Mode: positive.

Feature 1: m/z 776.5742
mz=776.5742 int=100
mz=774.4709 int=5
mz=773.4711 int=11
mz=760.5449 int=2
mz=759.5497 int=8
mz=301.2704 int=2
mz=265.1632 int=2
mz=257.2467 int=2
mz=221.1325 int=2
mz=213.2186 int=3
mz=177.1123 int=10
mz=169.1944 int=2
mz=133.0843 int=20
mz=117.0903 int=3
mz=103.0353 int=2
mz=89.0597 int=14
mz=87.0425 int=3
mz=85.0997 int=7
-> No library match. Formula: undetermined. Small ions: 169.1944 C12H25+, 89.0597 C4H9O2+, 85.0997 C6H13+. Eluted at 394 s.

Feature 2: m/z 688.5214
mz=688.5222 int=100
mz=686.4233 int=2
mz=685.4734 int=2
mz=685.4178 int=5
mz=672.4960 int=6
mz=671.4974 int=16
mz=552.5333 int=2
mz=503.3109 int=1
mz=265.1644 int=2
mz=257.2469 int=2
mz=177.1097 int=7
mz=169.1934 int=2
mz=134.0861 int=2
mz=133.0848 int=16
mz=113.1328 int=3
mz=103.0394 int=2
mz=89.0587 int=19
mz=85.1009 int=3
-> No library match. Formula: undetermined. Small ions: 169.1934 C12H25+, 113.1328 C8H17+, 89.0587 C4H9O2+, 85.1009 C6H13+. Eluted at 395 s.

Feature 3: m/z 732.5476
mz=732.5465 int=100 precursor
mz=730.4361 int=3
mz=729.5164 int=2
mz=729.4391 int=9
mz=716.5179 int=5
mz=715.5201 int=13 C36H75O13+ loss of NH3
mz=671.4943 int=2 C34H71O12+ loss of C2H7NO
mz=184.0732 int=2
mz=177.1095 int=8
mz=169.1936 int=3 C12H25+
mz=134.0861 int=2
mz=133.0856 int=11 C6H13O3+
mz=117.0916 int=2
mz=103.0386 int=2 C4H7O3+
mz=99.1159 int=3 C7H15+
mz=91.0743 int=2 C4H11O2+
mz=89.0591 int=24 C4H9O2+
mz=85.1002 int=4 C6H13+
-> Tentatively CCCCCCCCCCCCOCCOCCOCCOCCOCCOCCOCCOCCOCCOCCOCCOCCO or a related isomer (C36H74O13, [M+NH4]+). Class: Organooxygen compounds. Eluted at 395 s.
Possible structures for C36H74O13 [M+NH4]+ (probability): CCCCCCCCCCCCOCCOCCOCCOCCOCCOCCOCCOCCOCCOCCOCCOCCO (42%); something else (58%)

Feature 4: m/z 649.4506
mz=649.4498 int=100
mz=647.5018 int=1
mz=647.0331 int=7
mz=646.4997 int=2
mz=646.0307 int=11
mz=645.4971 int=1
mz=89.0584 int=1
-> Best ion formula, uncertain: C32H66NaO11+. Another ion of the same compound would help confirm this. Eluted at 396 s.

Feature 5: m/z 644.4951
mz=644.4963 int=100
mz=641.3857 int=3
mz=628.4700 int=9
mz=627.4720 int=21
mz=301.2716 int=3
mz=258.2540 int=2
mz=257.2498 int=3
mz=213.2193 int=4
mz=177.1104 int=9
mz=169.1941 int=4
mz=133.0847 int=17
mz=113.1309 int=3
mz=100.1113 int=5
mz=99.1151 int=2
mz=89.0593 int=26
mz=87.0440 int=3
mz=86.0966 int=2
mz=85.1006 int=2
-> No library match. Formula: undetermined. Small ions: 169.1941 C12H25+, 113.1309 C8H17+, 100.1113 C6H14N+, 89.0593 C4H9O2+, 87.0440 C4H7O2+, 86.0966 C5H12N+, 85.1006 C6H13+. Eluted at 396 s.

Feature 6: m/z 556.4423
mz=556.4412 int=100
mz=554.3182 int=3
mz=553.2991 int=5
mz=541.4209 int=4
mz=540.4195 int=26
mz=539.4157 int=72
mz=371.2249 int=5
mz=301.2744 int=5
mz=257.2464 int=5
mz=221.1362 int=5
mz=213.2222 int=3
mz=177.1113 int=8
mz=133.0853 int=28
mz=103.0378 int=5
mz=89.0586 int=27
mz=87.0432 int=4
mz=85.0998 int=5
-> Composition C28H62NO9+; not identified further. Eluted at 397 s.

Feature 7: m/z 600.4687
mz=600.4673 int=100 precursor
mz=597.3546 int=5
mz=584.4432 int=14
mz=583.4400 int=36 C30H63O10+ loss of NH3
mz=415.2518 int=4 C18H39O10+
mz=302.2725 int=3
mz=301.2716 int=6 C18H37O3+
mz=265.1635 int=6 C12H25O6+
mz=257.2462 int=7 C16H33O2+
mz=221.1362 int=3 C10H21O5+
mz=177.1112 int=14
mz=169.1911 int=4
mz=133.0848 int=26 C6H13O3+
mz=117.0886 int=3
mz=99.1166 int=4 C7H15+
mz=89.0590 int=34 C4H9O2+
mz=87.0418 int=3
mz=85.1003 int=9 C6H13+
-> Tentatively Polidocanol, CCCCCCCCCCCCOCCOCCOCCOCCOCCOCCOCCOCCOCCO or a related isomer (C30H62O10, [M+NH4]+). Eluted at 398 s.
Possible structures for C30H62O10 [M+NH4]+ (probability): Polidocanol, CCCCCCCCCCCCOCCOCCOCCOCCOCCOCCOCCOCCOCCO (55%); something else (45%)

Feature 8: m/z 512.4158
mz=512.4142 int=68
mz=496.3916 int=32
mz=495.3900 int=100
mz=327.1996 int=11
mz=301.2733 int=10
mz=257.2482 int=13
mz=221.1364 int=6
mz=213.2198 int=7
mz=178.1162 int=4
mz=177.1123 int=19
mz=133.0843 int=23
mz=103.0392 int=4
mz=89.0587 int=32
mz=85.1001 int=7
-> Best ion formula, uncertain: C26H58NO8+. This scan alone may not settle the call. Eluted at 398 s.

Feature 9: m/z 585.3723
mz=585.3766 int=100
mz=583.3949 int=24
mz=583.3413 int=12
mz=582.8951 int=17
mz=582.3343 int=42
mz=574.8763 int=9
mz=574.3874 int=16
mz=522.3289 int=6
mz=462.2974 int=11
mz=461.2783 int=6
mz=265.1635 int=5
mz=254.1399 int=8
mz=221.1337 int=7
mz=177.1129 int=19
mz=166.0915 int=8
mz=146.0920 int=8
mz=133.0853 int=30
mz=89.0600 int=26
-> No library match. Formula: undetermined. Small ions: 89.0600 C4H9O2+. Eluted at 404 s.

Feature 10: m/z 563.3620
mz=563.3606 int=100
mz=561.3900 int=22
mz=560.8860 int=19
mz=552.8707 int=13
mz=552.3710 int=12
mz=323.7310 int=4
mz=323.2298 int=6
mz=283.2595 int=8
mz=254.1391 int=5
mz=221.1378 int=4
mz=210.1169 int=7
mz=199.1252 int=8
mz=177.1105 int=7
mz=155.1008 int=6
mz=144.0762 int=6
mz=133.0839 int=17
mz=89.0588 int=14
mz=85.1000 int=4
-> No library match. Formula: undetermined. Small ions: 89.0588 C4H9O2+, 85.1000 C6H13+. Eluted at 405 s.

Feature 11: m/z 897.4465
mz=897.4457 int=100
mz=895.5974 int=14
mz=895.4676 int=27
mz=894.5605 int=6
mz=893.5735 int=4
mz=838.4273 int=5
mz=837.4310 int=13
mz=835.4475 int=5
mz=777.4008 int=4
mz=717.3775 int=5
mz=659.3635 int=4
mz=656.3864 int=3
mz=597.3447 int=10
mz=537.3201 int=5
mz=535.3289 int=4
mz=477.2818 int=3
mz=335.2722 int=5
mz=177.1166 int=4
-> Best ion formula, uncertain: C43H70NaO18+. This scan alone may not settle the call. Eluted at 405 s.

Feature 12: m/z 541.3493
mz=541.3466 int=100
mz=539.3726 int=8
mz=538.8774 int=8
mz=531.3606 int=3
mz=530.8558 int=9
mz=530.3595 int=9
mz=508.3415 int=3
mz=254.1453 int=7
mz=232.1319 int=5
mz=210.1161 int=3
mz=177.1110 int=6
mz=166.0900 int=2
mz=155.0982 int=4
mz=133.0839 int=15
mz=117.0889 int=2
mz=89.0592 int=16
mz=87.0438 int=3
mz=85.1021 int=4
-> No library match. Formula: undetermined. Small ions: 89.0592 C4H9O2+, 87.0438 C4H7O2+. Eluted at 405 s.

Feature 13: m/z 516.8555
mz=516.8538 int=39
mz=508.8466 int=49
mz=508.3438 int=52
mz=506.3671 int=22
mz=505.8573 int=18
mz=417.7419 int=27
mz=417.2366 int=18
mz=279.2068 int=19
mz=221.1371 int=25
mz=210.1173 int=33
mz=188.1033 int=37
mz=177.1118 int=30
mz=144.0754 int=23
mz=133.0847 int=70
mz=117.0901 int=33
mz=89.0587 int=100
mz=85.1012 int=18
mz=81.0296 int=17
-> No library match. Formula: undetermined. Small ions: 144.0754 C5H10N3O2+, 89.0587 C4H9O2+, 85.1012 C6H13+. Eluted at 407 s.

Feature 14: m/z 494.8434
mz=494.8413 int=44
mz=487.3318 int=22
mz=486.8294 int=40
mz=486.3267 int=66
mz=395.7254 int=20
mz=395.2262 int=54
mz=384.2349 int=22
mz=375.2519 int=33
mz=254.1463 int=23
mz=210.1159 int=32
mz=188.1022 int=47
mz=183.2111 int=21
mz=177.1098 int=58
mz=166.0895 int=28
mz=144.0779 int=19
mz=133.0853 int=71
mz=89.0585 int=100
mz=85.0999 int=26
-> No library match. Formula: undetermined. Small ions: 89.0585 C4H9O2+, 85.0999 C6H13+. Eluted at 408 s.

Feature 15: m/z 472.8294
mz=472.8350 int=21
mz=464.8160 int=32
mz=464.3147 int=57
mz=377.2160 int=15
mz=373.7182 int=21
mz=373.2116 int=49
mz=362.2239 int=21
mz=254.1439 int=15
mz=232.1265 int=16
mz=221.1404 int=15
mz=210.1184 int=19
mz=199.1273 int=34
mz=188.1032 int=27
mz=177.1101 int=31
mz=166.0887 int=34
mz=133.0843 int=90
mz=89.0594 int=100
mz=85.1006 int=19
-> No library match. Formula: undetermined. Small ions: 89.0594 C4H9O2+, 85.1006 C6H13+. Eluted at 408 s.

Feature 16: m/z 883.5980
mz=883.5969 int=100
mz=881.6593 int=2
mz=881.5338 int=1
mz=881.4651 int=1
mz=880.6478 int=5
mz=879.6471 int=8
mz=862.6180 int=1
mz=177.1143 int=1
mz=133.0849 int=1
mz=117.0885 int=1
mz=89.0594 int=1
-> Best ion formula, uncertain: C43H88NaO16+. Another ion of the same compound would help confirm this. Eluted at 409 s.

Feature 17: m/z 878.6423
mz=878.6408 int=100 precursor
mz=876.5587 int=5
mz=875.6021 int=2
mz=875.5226 int=7
mz=862.6143 int=3
mz=861.6227 int=4
mz=271.2608 int=2 C17H35O2+
mz=201.1161 int=2
mz=183.2078 int=3
mz=177.1110 int=14
mz=175.1022 int=2
mz=134.0891 int=3
mz=133.0851 int=28 C6H13O3+
mz=127.1473 int=4 C9H19+
mz=117.0893 int=2 C6H13O2+
mz=89.0596 int=15 C4H9O2+
mz=87.0423 int=3
mz=85.1009 int=4 C6H13+
-> Best ion formula, uncertain: C43H92NO16+. Eluted at 409 s.
Possible structures for C43H88O16 [M+NH4]+ (probability): CCCCCCCCCCCCCOCCOCCOCCOCCOCCOCCOCCOCCOCCOCCOCCOCCOCCOCCOCCO (31%); something else (69%)

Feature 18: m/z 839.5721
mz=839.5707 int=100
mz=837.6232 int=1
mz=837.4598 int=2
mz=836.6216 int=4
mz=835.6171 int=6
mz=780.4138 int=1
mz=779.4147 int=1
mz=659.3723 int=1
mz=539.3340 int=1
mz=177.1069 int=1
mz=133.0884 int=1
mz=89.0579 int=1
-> Best ion formula, uncertain: C41H84NaO15+. Another ion of the same compound would help confirm this. Eluted at 410 s.

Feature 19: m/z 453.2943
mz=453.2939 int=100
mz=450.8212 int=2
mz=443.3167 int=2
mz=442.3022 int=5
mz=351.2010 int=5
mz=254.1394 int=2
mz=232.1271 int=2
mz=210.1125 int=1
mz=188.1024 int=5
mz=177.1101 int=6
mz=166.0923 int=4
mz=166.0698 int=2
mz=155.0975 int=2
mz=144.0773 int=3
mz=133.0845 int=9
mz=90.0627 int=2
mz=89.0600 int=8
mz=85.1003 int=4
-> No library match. Formula: undetermined. Small ions: 89.0600 C4H9O2+, 85.1003 C6H13+. Eluted at 410 s.

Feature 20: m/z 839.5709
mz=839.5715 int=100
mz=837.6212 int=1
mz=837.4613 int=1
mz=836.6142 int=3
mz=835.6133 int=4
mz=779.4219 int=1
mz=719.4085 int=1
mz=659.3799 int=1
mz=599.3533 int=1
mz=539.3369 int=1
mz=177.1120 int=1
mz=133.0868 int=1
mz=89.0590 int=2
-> Best ion formula, uncertain: C41H84NaO15+. Another ion of the same compound would help confirm this. Eluted at 411 s.

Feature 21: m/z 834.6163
mz=834.6144 int=100 precursor
mz=832.5125 int=6
mz=831.5020 int=5
mz=818.5958 int=3
mz=817.6063 int=3
mz=817.5797 int=3 C41H85O15+ loss of NH3
mz=779.4179 int=2
mz=777.4343 int=2
mz=659.3949 int=2
mz=271.2610 int=2 C17H35O2+
mz=183.2075 int=3
mz=177.1116 int=9
mz=133.0852 int=24 C6H13O3+
mz=131.0699 int=4 C6H11O3+
mz=113.1329 int=2
mz=89.0588 int=19 C4H9O2+
mz=87.0433 int=2 C4H7O2+
mz=85.0993 int=3
-> Best ion formula, uncertain: C41H88NO15+. Eluted at 411 s.
Possible structures for C41H84O15 [M+NH4]+ (probability): CCCCCCCCCCCCCOCCOCCOCCOCCOCCOCCOCCOCCOCCOCCOCCOCCOCCOCCO (32%); CC(C)CCCCCCCCCCOCCOCCOCCOCCOCCOCCOCCOCCOCCOCCOCCOCCOCCOCCO (5%); something else (63%)

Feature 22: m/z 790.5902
mz=790.5865 int=100 precursor
mz=788.5392 int=3
mz=788.4661 int=3
mz=787.5323 int=3
mz=787.4791 int=10
mz=774.5676 int=4
mz=773.5619 int=11 C39H81O14+ loss of NH3
mz=271.2614 int=4 C17H35O2+
mz=227.2401 int=2
mz=221.1377 int=3 C10H21O5+
mz=183.2087 int=5 C13H27+
mz=177.1116 int=11
mz=133.0849 int=20 C6H13O3+
mz=117.0921 int=4
mz=103.0369 int=2
mz=89.0586 int=23 C4H9O2+
mz=87.0436 int=2 C4H7O2+
mz=85.1001 int=5 C6H13+
-> C39H84NO14+; most likely C39H80O14 as [M+NH4]+. No structure assigned. Eluted at 411 s.
Possible structures for C39H80O14 [M+NH4]+ (probability): CCCCCCCCCCCCCOCCOCCOCCOCCOCCOCCOCCOCCOCCOCCOCCOCCOCCO (37%); CC(C)CCCCCCCCCCOCCOCCOCCOCCOCCOCCOCCOCCOCCOCCOCCOCCOCCO (6%); something else (57%)

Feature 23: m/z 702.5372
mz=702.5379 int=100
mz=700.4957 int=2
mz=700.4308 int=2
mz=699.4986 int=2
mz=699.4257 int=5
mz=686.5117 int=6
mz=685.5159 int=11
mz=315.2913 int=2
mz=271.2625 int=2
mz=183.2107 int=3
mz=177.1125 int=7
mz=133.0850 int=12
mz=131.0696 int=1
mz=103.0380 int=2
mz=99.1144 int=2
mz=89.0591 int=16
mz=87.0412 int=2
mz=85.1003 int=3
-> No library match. Formula: undetermined. Small ions: 103.0380 C4H7O3+, 89.0591 C4H9O2+, 85.1003 C6H13+. Eluted at 414 s.

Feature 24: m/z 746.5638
mz=746.5634 int=100 precursor
mz=744.4646 int=6
mz=743.5235 int=2
mz=743.4568 int=8
mz=730.5366 int=4
mz=729.5397 int=12
mz=685.5082 int=3 C35H73O12+ loss of C2H7NO
mz=353.2136 int=3 C16H33O8+
mz=311.2746 int=2
mz=183.2124 int=3
mz=178.1131 int=2
mz=177.1130 int=7
mz=134.0876 int=3
mz=133.0852 int=24 C6H13O3+
mz=117.0933 int=2
mz=99.1131 int=2
mz=89.0587 int=18 C4H9O2+
mz=87.0424 int=4
-> Composition C37H80NO13+; not identified further. This scan alone may not settle the call. Eluted at 414 s.

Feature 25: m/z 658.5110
mz=658.5106 int=100 precursor
mz=656.3978 int=2
mz=655.4073 int=4
mz=642.4881 int=8
mz=641.4800 int=15 C33H69O11+ loss of NH3
mz=459.2831 int=2
mz=315.2864 int=2 C19H39O3+
mz=271.2614 int=3 C17H35O2+
mz=227.2384 int=2
mz=221.1371 int=3 C10H21O5+
mz=183.2079 int=2
mz=177.1096 int=6
mz=134.0862 int=2
mz=133.0847 int=17 C6H13O3+
mz=103.0383 int=3 C4H7O3+
mz=99.1176 int=2
mz=89.0591 int=21 C4H9O2+
mz=85.1015 int=5 C6H13+
-> Tentatively C13-Alcohol-10-ethoxylate, CCCCCCCCCCCCCOCCOCCOCCOCCOCCOCCOCCOCCOCCOCCO or a related isomer (C33H68O11, [M+NH4]+). Class: Organooxygen compounds. Eluted at 415 s.
Possible structures for C33H68O11 [M+NH4]+ (probability): C13-Alcohol-10-ethoxylate, CCCCCCCCCCCCCOCCOCCOCCOCCOCCOCCOCCOCCOCCOCCO (40%); CC(C)CCCCCCCCCCOCCOCCOCCOCCOCCOCCOCCOCCOCCOCCO (7%); something else (53%)

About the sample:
Organism or sample type: Homo sapiens
Acquired on: maXis impact HD
Material: stool (fecal swab)
Method: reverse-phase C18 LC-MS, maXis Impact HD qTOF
Extract: 90% ethanol-water
Dataset: American Gut Phase 1 - Metabolomics
